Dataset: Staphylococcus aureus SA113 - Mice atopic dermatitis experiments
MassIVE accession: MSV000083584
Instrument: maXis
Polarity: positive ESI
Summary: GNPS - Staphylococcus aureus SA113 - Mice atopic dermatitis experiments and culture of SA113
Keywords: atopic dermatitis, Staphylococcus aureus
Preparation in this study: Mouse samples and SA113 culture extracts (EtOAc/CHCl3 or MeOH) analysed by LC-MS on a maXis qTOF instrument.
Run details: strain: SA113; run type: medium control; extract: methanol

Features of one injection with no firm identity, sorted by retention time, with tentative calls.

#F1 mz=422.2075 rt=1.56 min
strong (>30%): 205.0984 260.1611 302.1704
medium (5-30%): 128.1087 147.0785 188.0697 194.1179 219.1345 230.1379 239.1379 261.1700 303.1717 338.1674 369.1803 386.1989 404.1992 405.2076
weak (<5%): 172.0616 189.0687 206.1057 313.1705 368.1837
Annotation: Neutral losses: H2O to 404.1992, C6H10O5 to 260.1611. By mass alone: 128.1087 C7H14NO+. Tentative formulas, best first: C21H32N3O4S+ (score 0.33, explains 92%).

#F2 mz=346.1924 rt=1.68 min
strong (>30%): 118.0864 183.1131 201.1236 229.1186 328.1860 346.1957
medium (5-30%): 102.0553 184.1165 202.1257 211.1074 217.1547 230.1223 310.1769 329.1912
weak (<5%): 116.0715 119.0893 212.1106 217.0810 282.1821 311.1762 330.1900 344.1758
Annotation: Neutral losses: H2O to 328.1860. By mass alone: 118.0864 C5H12NO2+, 102.0553 C4H8NO2+.

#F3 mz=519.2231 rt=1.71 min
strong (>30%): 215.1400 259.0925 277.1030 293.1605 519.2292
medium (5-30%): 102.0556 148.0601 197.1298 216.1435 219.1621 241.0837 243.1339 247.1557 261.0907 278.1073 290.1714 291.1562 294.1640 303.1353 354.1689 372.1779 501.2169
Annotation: Likely formula C21H34N4O11 ([M+H]+, ion C21H35N4O11+). This scan alone may not settle the call.
Fragment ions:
  102.0556 C4H8NO2+
  148.0601 C5H10NO4+
  197.1298 C10H17N2O2+
  215.1400 C10H19N2O3+
  219.1621 C12H19N4+
  241.0837 C10H13N2O5+
  243.1339 C11H19N2O4+
  259.0925 C10H15N2O6+
  261.0907 C18H13O2+
  277.1030 C10H17N2O7+
  290.1714 C12H24N3O5+
  291.1562 C12H23N2O6+
  354.1689 C16H24N3O6+
  372.1779 C16H26N3O7+
  501.2169 C21H33N4O10+ loss of H2O
  519.2292 C21H35N4O11+ (precursor)
